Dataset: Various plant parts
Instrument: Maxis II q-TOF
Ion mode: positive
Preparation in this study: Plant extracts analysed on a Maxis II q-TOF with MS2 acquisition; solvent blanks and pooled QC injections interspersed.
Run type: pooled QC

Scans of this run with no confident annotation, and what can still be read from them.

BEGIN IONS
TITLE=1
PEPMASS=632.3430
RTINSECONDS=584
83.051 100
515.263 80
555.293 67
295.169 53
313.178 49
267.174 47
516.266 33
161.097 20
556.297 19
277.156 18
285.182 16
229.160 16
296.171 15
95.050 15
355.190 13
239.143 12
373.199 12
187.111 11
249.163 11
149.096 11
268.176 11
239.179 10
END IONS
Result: Fragment formulas: 555.293 C32H43O8+, 515.263 C29H39O8+, 313.178 C20H25O3+, 295.169 C20H23O2+. Ion formula C34H50NO10+; adduct and structure open.

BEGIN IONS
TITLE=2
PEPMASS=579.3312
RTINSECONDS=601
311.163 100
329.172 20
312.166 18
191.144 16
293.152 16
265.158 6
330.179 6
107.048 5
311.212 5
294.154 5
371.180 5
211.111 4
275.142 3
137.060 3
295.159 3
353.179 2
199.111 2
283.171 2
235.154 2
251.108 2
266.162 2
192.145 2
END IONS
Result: Fragment formulas: 329.172 C20H25O4+, 311.163 C20H23O3+, 293.152 C20H21O2+, 191.144 C13H19O+. Ion formula probably C35H47O7+.

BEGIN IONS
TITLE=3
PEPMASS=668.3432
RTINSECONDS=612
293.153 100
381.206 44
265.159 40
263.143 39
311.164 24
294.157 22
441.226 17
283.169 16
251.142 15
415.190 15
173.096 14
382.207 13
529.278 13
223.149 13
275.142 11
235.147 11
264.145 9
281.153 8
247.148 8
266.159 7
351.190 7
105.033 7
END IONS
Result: Assigned ions: 381.206 C24H29O4+, 293.153 C20H21O2+, 265.159 C19H21O+, 263.143 C19H19O+. Ion C37H50NO10+, likely [M+NH4]+ of C37H46O10; structure open.

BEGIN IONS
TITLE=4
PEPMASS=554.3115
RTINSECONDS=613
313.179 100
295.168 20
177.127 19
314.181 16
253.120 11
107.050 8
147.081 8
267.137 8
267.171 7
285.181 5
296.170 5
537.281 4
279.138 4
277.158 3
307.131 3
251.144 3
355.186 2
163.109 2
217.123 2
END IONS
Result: Fragments: 313.179 C20H25O3+, 295.168 C20H23O2+, 253.120 C17H17O2+, 177.127 C12H17O+, 147.081 C10H11O+, 107.050 C7H7O+. Ion formula probably C32H44NO7+.

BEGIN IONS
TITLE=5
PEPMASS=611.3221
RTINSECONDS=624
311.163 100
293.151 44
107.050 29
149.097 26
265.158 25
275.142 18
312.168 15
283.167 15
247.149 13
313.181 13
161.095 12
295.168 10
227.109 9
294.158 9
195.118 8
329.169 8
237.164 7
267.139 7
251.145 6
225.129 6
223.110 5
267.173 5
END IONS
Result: Assigned ions: 311.163 C20H23O3+, 293.151 C20H21O2+, 107.050 C7H7O+. Ion C35H47O9+, likely [M+H]+ of C35H46O9; structure open.

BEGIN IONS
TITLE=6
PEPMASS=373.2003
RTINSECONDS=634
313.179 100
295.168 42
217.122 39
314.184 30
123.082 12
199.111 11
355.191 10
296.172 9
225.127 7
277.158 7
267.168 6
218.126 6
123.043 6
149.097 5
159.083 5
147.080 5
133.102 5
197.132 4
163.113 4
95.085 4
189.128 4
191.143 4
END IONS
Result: Mass differences fit C2H4O2 to 313.179. Ion C22H29O5+, likely [M+H]+ of C22H28O5; structure open.

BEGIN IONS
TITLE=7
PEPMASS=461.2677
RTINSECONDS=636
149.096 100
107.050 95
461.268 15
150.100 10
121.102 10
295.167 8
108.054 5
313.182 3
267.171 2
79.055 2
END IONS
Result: Ion formula probably C30H37O4+. Another ion of the same compound would help confirm this.

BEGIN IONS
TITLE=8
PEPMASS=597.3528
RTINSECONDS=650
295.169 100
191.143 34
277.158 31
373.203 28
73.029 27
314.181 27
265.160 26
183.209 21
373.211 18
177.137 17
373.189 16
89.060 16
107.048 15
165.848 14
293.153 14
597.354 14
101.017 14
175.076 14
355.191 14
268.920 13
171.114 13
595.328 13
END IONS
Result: Low-mass fragments fit 89.060 C4H9O2+, 73.029 C3H5O2+. Often a marker: 89.060 (polyethylene glycol unit); isomers are possible.

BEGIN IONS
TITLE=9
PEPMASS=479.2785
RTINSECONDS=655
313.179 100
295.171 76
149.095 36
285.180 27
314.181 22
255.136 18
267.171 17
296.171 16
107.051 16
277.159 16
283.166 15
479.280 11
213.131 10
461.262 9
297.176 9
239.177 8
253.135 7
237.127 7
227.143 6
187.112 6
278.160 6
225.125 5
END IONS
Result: Ion C30H39O5+, likely [M+H]+ of C30H38O5; structure open. This scan alone may not settle the call.

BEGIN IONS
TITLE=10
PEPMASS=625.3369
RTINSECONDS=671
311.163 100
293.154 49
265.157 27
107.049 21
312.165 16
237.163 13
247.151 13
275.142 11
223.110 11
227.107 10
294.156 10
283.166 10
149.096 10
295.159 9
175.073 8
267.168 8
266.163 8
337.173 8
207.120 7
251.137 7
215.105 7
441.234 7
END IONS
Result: Assigned ions: 311.163 C20H23O3+, 293.154 C20H21O2+, 265.157 C19H21O+, 247.151 C12H23O5+, 237.163 C18H21+, 107.049 C7H7O+. Ion C36H49O9+, likely [M+H]+ of C36H48O9; structure open.

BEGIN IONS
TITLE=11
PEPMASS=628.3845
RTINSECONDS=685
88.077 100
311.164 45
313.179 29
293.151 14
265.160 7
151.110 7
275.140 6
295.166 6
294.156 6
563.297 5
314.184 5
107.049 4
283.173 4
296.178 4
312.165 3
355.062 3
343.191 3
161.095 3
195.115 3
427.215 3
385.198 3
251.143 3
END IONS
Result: Low-mass fragments fit 88.077 C4H10NO+. Formula candidates: C36H54NO8+ (93% of fragment height).

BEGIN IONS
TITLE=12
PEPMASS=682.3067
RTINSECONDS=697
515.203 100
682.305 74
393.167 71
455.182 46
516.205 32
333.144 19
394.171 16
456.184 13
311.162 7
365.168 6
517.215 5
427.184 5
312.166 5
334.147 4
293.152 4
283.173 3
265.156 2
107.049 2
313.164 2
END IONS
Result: Formula candidates: C40H44NO9+ (100% of fragment height).

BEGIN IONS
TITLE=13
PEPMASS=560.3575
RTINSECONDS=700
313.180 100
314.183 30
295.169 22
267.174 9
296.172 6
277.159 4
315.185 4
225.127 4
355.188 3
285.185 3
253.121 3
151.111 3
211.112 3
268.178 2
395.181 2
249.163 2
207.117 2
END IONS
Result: Assigned ions: 313.180 C20H25O3+, 295.169 C20H23O2+, 277.159 C20H21O+, 267.174 C19H23O+. Ion formula probably C32H50NO7+.

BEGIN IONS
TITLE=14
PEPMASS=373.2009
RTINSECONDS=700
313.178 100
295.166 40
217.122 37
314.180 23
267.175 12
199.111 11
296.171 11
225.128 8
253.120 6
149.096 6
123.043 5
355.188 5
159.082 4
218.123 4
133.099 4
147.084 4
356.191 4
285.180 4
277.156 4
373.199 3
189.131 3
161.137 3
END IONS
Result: Mass differences fit C2H4O2 to 313.178. Peaks explained: 313.178 C20H25O3+, 295.166 C20H23O2+, 217.122 C14H17O2+. Ion C22H29O5+, likely [M+H]+ of C22H28O5; structure open.

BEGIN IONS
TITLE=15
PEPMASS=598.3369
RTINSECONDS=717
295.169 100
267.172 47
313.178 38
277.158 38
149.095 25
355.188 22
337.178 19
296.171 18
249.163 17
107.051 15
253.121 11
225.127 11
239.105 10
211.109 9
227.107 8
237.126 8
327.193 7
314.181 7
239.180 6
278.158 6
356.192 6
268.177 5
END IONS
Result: Peaks explained: 313.178 C20H25O3+, 295.169 C20H23O2+, 277.158 C20H21O+, 267.172 C19H23O+. Ion formula probably C34H48NO8+.

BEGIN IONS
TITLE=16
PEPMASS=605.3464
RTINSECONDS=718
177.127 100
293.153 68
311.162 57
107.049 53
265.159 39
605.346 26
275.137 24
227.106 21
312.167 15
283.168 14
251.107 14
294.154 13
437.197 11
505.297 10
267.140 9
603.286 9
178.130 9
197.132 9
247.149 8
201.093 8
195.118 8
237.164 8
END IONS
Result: Fragment formulas: 293.153 C20H21O2+, 177.127 C12H17O+. Ion formula probably C37H49O7+.

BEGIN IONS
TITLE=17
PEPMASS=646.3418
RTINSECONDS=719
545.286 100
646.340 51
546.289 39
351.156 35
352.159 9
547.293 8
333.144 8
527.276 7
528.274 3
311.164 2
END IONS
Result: Formula candidates: C31H52NO13+ (98% of fragment height).

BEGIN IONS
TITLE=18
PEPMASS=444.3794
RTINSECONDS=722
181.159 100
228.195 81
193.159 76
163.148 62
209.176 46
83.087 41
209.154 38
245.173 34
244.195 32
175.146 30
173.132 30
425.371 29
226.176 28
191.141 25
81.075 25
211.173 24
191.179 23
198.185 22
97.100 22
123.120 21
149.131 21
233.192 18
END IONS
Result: Ion formula probably C29H50NO2+. This scan alone may not settle the call.

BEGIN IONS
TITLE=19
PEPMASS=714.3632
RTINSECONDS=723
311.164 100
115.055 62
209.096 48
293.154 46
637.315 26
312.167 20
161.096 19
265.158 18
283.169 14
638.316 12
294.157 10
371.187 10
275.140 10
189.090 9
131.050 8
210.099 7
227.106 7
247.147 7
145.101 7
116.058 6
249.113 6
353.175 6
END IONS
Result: Ion C42H52NO9+, likely [M+NH4]+ of C42H48O9; structure open.

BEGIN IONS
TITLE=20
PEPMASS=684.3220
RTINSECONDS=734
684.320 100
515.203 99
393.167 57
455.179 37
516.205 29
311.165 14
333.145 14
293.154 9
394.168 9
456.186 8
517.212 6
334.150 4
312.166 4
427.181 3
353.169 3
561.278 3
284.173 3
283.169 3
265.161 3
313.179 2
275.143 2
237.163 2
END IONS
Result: Formula candidates: C33H50NO14+ (100% of fragment height).

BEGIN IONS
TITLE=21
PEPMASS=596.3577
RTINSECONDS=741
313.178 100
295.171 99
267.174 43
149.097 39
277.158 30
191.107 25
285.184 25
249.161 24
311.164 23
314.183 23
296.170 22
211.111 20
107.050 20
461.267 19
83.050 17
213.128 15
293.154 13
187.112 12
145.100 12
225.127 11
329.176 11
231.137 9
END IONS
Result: Peaks explained: 313.178 C20H25O3+, 295.171 C20H23O2+, 267.174 C19H23O+, 149.097 C10H13O+. Ion formula probably C35H50NO7+.

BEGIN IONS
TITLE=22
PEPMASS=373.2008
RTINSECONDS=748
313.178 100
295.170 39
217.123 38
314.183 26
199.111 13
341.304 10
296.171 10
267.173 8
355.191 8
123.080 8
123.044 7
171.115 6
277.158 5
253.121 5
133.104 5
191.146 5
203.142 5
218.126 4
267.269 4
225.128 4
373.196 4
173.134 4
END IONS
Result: Mass differences fit C2H4O2 to 313.178. Fragments: 355.191 C22H27O4+, 313.178 C20H25O3+, 295.170 C20H23O2+, 267.173 C19H23O+, 217.123 C14H17O2+, 199.111 C14H15O+. Ion C22H29O5+, likely [M+H]+ of C22H28O5; structure open.
